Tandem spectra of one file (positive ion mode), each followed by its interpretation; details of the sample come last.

MsmsSpectrum(id="S1", charge_state="1+", precursor=661.0964, peak_list=[(257.0441,88),(294.0490,103),(317.0648,84,"C16H13O7+"),(325.0125,216),(339.0464,163),(341.0619,155),(355.0236,107),(643.0858,350,"C31H24NaO12S+ loss of H2O"),(644.0905,83),(661.0964,1000,"C31H26NaO13S+ (precursor)")])
Ion C31H26NaO13S+, likely [M+Na]+ of C31H26O13S; structure open. This ion alone may not settle the call. Eluted at 5.1 min.

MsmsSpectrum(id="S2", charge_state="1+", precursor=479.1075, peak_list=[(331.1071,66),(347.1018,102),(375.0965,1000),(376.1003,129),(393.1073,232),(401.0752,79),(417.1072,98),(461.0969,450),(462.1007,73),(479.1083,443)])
Probably not a sample metabolite as such: iron adduct ion, FeC17H29NO11+. Eluted at 5.1 min.

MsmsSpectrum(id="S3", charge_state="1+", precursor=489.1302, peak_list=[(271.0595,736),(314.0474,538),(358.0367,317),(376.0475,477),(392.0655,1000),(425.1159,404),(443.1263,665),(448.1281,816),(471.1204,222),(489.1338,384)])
Losses from the precursor: H2O to 471.1204. Candidate ion formulas, none certain: C20H23F2N2O10+, score 0.11. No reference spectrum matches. Eluted at 5.1 min.

MsmsSpectrum(id="S4", charge_state="1+", precursor=547.1231, peak_list=[(243.0648,209,"C14H11O4+"),(271.0595,135,"C15H11O5+"),(272.0670,82),(455.1157,62),(470.1001,80),(485.1226,1000,"C28H21O8+ loss of CH2O3"),(486.1275,153),(501.1216,48),(529.1155,318),(530.1197,53)])
Ion C29H23O11+, likely [M+H]+ of C29H22O11; structure open. Eluted at 5.1 min.

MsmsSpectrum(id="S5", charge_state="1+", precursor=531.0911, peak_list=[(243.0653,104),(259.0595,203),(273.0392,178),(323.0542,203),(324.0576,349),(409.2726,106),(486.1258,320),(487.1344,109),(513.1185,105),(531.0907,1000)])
Composition C28H19O11+; not identified further. This scan alone may not settle the call. Eluted at 5.1 min.

MsmsSpectrum(id="S6", charge_state="1+", precursor=627.1142, peak_list=[(243.0647,443,"C14H11O4+"),(247.0416,455,"C13H11O3S+"),(261.0753,404,"C14H13O5+"),(263.0562,303),(272.0675,1000,"C15H12O5+•"),(273.0218,540,"C14H9O4S+"),(273.0748,937,"C15H13O5+"),(275.0368,381,"C14H11O4S+"),(291.0316,438,"C14H11O5S+"),(303.0313,363,"C15H11O5S+")])
Ion formula probably C30H27O13S+. This ion alone may not settle the call. Eluted at 5.1 min.

MsmsSpectrum(id="S7", charge_state="1+", precursor=579.1106, peak_list=[(191.0701,203,"C11H11O3+"),(219.0649,512,"C12H11O4+"),(325.0338,210,"C17H9O7+"),(497.0840,335),(499.1009,317,"C28H19O9+ loss of CH4O4"),(515.0943,189),(525.0791,219,"C29H17O10+ loss of 3 H2O"),(543.0874,605),(561.0978,195),(579.1118,1000,"C29H23O13+ (precursor)")])
Ion C29H23O13+, likely [M+H]+ of C29H22O13; structure open. Eluted at 5.1 min.

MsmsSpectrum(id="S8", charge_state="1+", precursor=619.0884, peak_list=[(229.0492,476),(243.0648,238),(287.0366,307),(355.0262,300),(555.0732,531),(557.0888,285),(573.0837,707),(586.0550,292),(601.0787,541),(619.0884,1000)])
Losses from the precursor: H2O to 601.0787, CH2O2 to 573.0837, CH2O2 + H2O to 555.0732. No confident formula. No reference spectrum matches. Eluted at 5.1 min.

MsmsSpectrum(id="S9", charge_state="1+", precursor=433.2173, peak_list=[(74.0599,47),(102.0548,69),(120.0653,80),(313.1791,71,"C20H25O3+ loss of C2H9NaO4"),(378.0497,55),(383.1819,49),(392.0650,59),(401.1924,296,"C21H30NaO6+ loss of CH4O"),(415.2075,88,"C22H32NaO6+ loss of H2O"),(433.2182,1000,"C22H34NaO7+ (precursor)")])
Ion formula probably C22H34NaO7+. This scan alone may not settle the call. Eluted at 5.2 min.

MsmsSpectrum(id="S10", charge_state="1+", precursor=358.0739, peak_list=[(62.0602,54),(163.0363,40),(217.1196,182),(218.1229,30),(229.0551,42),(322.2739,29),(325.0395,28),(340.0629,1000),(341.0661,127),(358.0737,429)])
Losses from the precursor: H2O to 340.0629. Candidate ion formulas, none certain: C12H17NNaO10+, score 0.74; C18H16NO5S+, score 0.25. The first would be C12H17NO10 as [M+Na]+. If C12H17NNaO10+: fragments: 340.0629 C12H15NNaO9+, 229.0551 C6H13O9+, 62.0602 C2H8NO+. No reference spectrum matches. Eluted at 5.2 min.

MsmsSpectrum(id="S11", charge_state="1+", precursor=416.2419, peak_list=[(58.0653,1000,"C3H8N+"),(102.0548,317,"C4H8NO2+"),(120.0654,420,"C4H10NO3+"),(152.0340,325,"C7H6NO3+"),(173.1322,284,"C13H17+"),(188.0552,503,"C7H10NO5+"),(312.1698,476),(398.2314,471,"C24H32NO4+ loss of H2O"),(399.2122,385),(416.2416,622,"C24H34NO5+ (precursor)")])
Ion C24H34NO5+, likely [M+H]+ of C24H33NO5; structure open. This scan alone may not settle the call. Eluted at 5.2 min.

MsmsSpectrum(id="S12", charge_state="1+", precursor=390.0632, peak_list=[(149.0231,124,"C8H5O3+"),(256.0421,101,"C14H10NO2S+ loss of C4H6O5"),(284.0371,162,"C15H10NO3S+ loss of C3H6O4"),(312.0316,77,"C16H10NO4S+ loss of C2H6O3"),(358.0372,976,"C17H12NO6S+ loss of CH4O"),(359.0402,117),(372.0528,1000,"C18H14NO6S+ loss of H2O"),(373.0561,133),(376.0476,431,"C17H14NO7S+ loss of CH2"),(390.0631,814,"C18H16NO7S+ (precursor)")])
Ion C18H16NO7S+, likely [M+H]+ of C18H15NO7S; structure open. Eluted at 5.2 min.

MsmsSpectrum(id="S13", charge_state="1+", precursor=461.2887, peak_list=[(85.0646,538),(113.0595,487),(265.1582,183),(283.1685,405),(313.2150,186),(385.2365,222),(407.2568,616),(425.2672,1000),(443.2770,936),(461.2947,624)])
Losses from the precursor: 2 H2O to 425.2672, 3 H2O to 407.2568. Small ions: 113.0595 C6H9O2+, 85.0646 C5H9O+. No confident formula. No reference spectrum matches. Eluted at 5.2 min.

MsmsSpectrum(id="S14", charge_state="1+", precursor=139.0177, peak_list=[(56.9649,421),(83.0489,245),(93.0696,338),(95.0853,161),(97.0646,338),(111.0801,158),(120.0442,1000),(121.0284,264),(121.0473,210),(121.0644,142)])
Probably not a sample metabolite as such: calcium adduct ion, CaC4H7N2O+. This scan alone may not settle the call. Eluted at 5.2 min.

MsmsSpectrum(id="S15", charge_state="1+", precursor=560.1534, peak_list=[(191.0700,172,"C11H11O3+"),(243.0647,200,"C14H11O4+"),(273.0750,146,"C15H13O5+"),(496.1384,220,"C29H22NO7+ loss of CH2O2 + H2O"),(506.1225,111,"C30H20NO7+ loss of 3 H2O"),(509.1096,167,"C29H19NO8+•"),(524.1330,452,"C30H22NO8+ loss of 2 H2O"),(542.1438,976,"C30H24NO9+ loss of H2O"),(543.1444,171),(560.1544,1000,"C30H26NO10+ (precursor)")])
[M+H]+ of C30H25NO10; a weak lead is COc1cc(O)c2c(c1)C1=CC3=Nc4cc(C)c(-c5cc(OC)cc(O)c5C(=O)O)cc4OC3(O)CC1(C)OC2=O or something close to it. Likely class: Benzoxazines. Eluted at 5.3 min.
Candidates for C30H25NO10 [M+H]+, with the chance of each: COc1cc(O)c2c(c1)C1=CC3=Nc4cc(C)c(-c5cc(OC)cc(O)c5C(=O)O)cc4OC3(O)CC1(C)OC2=O (0.41); none of these (0.59)

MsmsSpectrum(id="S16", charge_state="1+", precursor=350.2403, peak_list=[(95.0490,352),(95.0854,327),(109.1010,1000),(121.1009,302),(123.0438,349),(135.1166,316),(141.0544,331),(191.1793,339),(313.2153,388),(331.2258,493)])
Ion C21H33O4+, likely [M+H]+ of C21H32O4; structure open. What was isolated is the M+1 isotope of that ion. Eluted at 5.3 min.

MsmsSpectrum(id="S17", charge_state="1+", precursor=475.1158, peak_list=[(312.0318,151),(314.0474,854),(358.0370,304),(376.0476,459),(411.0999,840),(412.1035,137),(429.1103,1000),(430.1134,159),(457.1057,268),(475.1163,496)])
Losses from the precursor: H2O to 457.1057, CH2O2 to 429.1103, CH2O2 + H2O to 411.0999. No confident formula. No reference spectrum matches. Eluted at 5.3 min.

MsmsSpectrum(id="S18", charge_state="1+", precursor=594.1603, peak_list=[(243.0648,555,"C14H11O4+"),(245.0441,122,"C13H9O5+"),(271.0596,265,"C15H11O5+"),(272.0673,465,"C15H12O5+•"),(273.0751,498,"C15H13O5+"),(281.0803,126,"C17H13O4+"),(309.0751,575,"C18H13O5+"),(541.1127,127,"C30H21O10+ loss of 2 H2O + NH3"),(559.1221,1000,"C30H23O11+ loss of H2O + NH3"),(560.1254,162)])
Ion C30H28NO12+, likely [M+NH4]+ of C30H24O12; structure open. Eluted at 5.3 min.

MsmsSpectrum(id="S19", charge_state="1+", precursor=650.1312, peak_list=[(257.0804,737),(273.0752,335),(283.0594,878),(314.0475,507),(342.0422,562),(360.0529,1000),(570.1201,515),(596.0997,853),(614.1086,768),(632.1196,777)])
Losses from the precursor: H2O to 632.1196, 3 H2O to 596.0997. Candidate ion formulas, none certain: C32H28NO12S+, score 0.79. If C32H28NO12S+: fragment formulas: 632.1196 C32H26NO11S+, 614.1086 C32H24NO10S+, 596.0997 C32H22NO9S+, 570.1201 C31H24NO8S+, 360.0529 C17H14NO6S+, 342.0422 C17H12NO5S+, 314.0475 C16H12NO4S+, 283.0594 C16H11O5+, 273.0752 C15H13O5+, 257.0804 C15H13O4+. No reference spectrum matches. Eluted at 5.3 min.

MsmsSpectrum(id="S20", charge_state="1+", precursor=743.3744, peak_list=[(163.0362,78,"C7H8NaO3+"),(243.1351,188,"C14H20NaO2+"),(244.1384,13),(383.1818,1000,"C21H28NaO5+"),(384.1852,126)])
Ion formula probably C42H56NaO10+. Eluted at 5.3 min.

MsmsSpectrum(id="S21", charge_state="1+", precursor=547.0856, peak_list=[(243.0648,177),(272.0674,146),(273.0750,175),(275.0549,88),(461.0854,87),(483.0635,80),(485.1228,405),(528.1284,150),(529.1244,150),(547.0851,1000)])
Ion C28H19O12+, likely [M+H]+ of C28H18O12; structure open. Eluted at 5.3 min.

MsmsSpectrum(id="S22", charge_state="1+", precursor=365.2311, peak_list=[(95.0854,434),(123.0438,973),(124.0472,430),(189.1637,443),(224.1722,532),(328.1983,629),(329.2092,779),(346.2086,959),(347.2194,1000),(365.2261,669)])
Losses from the precursor: 2 H2O to 329.2092. Small ions: 123.0438 C7H7O2+, 95.0854 C7H11+. No confident formula. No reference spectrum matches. Eluted at 5.4 min.

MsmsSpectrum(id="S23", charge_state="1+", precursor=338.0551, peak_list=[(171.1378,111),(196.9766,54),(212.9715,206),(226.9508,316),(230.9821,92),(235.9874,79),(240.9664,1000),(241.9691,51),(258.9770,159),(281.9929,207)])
Likely inorganic or metal-containing ion. Eluted at 5.4 min.

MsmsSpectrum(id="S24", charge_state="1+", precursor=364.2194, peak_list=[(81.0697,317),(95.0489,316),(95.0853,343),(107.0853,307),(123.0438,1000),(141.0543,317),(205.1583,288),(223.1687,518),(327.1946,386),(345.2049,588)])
Ion C21H31O5+, likely [M+H]+ of C21H30O5; structure open. What was isolated is the M+1 isotope of that ion. Eluted at 5.4 min.

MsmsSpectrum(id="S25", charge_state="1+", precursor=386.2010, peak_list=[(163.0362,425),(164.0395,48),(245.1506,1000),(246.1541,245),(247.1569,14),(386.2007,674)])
Ion C21H30NaO5+, likely [M+Na]+ of C21H30O5; structure open. What was isolated is the M+1 isotope of that ion. Eluted at 5.4 min.

MsmsSpectrum(id="S26", charge_state="1+", precursor=385.1976, peak_list=[(163.0362,170,"C7H8NaO3+"),(164.0394,10),(244.1382,9),(245.1507,456,"C14H22NaO2+ loss of C7H8O3"),(246.1542,40),(385.1975,1000,"C21H30NaO5+ (precursor)")])
Ion C21H30NaO5+, likely [M+Na]+ of C21H30O5; structure open. Eluted at 5.4 min.
Candidates for C21H30O5 [M+Na]+, with the chance of each: Talarolutin A, CC1CC(=O)C2=C(O1)OC1(C)CCC3C(C)(C)C(O)CC(=O)C3(C)C1C2 (0.06); CC1CC(=O)C2=C(O1)OC1(C)CCC3(O)C(C)(C)CCC(=O)C3(C)C1C2 (0.04); none of these (0.90)

MsmsSpectrum(id="S27", charge_state="1+", precursor=423.2881, peak_list=[(81.0698,220,"C6H9+"),(95.0853,196,"C7H11+"),(107.0853,247,"C8H11+"),(121.1010,190,"C9H13+"),(137.1323,1000,"C10H17+"),(173.0957,363,"C12H13O+"),(179.1427,164,"C12H19O+"),(181.1583,293,"C12H21O+"),(243.1374,216,"C16H19O2+ loss of C12H20O"),(423.2899,192,"C28H39O3+ (precursor)")])
Ion formula probably C28H39O3+. Eluted at 5.4 min.

MsmsSpectrum(id="S28", charge_state="1+", precursor=439.2099, peak_list=[(69.0699,421,"C5H9+"),(107.0490,174,"C7H7O+"),(121.1010,192,"C9H13+"),(163.1114,236,"C11H15O+"),(173.0595,185,"C11H9O2+"),(174.0672,250,"C11H10O2+•"),(277.1060,160,"C15H17O5+ loss of C11H14O"),(351.1945,153,"C23H27O3+ loss of C3H4O3"),(367.2260,271,"C24H31O3+ loss of C2O3"),(439.2113,1000,"C26H31O6+ (precursor)")])
Ion C26H31O6+, likely [M+H]+ of C26H30O6; structure open. Eluted at 5.4 min.
Candidates for C26H30O6 [M+H]+, with the chance of each: CCC(C)C=CC=CC=CC(=O)C=C(O)C1=C2CC3=C(COC(C)C3)C(=O)C2(C)OC1=O (in silico) (0.10); none of these (0.90)

MsmsSpectrum(id="S29", charge_state="1+", precursor=420.2133, peak_list=[(74.0963,403,"C4H12N+"),(109.1011,79,"C8H13+"),(123.0439,51,"C7H7O2+"),(189.1635,52,"C14H21+"),(192.0264,376,"C7H7NNaO4+"),(269.1871,79,"C17H26NaO+ loss of C7H5NO3"),(343.2262,110,"C22H31O3+ loss of C2NNaO"),(401.1930,45),(402.2015,148),(420.2139,1000,"C24H31NNaO4+ (precursor)")])
Ion C24H31NNaO4+, likely [M+Na]+ of C24H31NO4; structure open. Eluted at 5.4 min.

MsmsSpectrum(id="S30", charge_state="1+", precursor=715.4150, peak_list=[(163.0363,93,"C7H8NaO3+"),(229.1559,266,"C14H22NaO+"),(230.1591,21),(273.0756,26),(369.2027,1000,"C21H30NaO4+"),(370.2061,137)])
Ion formula probably C42H60NaO8+. Eluted at 5.4 min.

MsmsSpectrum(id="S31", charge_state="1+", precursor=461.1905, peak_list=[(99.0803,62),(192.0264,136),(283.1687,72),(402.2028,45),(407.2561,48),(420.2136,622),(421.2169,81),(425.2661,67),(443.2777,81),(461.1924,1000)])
Ion formula probably C23H29N2O8+. This ion alone may not settle the call. Eluted at 5.4 min.

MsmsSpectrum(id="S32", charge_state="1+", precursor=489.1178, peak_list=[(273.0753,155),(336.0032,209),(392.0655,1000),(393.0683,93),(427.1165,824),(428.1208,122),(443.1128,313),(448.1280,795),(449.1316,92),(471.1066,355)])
Losses from the precursor: H2O to 471.1066, CH2O2 to 443.1128. No confident formula. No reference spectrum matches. Eluted at 5.4 min.

MsmsSpectrum(id="S33", charge_state="1+", precursor=445.2934, peak_list=[(267.1738,178,"C19H23O+ loss of C8H18O4"),(285.1842,373,"C19H25O2+ loss of C8H16O3"),(313.2152,251,"C21H29O2+ loss of C6H12O3"),(391.2619,175,"C27H35O2+ loss of 3 H2O"),(409.2725,1000,"C27H37O3+ loss of 2 H2O"),(410.2757,172),(427.0582,456),(427.2828,843,"C27H39O4+ loss of H2O"),(428.2863,162),(445.2943,692,"C27H41O5+ (precursor)")])
Ion C27H41O5+, likely [M+H]+ of C27H40O5; structure open. Eluted at 5.4 min.

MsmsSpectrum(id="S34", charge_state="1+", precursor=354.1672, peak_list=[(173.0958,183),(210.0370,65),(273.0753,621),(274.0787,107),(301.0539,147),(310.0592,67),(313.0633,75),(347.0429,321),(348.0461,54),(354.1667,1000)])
Ion formula probably C19H25NNaO4+. Eluted at 5.4 min.

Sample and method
Sample origin: Alternaria
Instrument: Q Exactive
Material: fungal culture extract
Time: 3 weeks
Method: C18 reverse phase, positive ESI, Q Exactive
Extract: ethyl acetate
Data set: Chemical and Genetic Fungal Diversity
Accession: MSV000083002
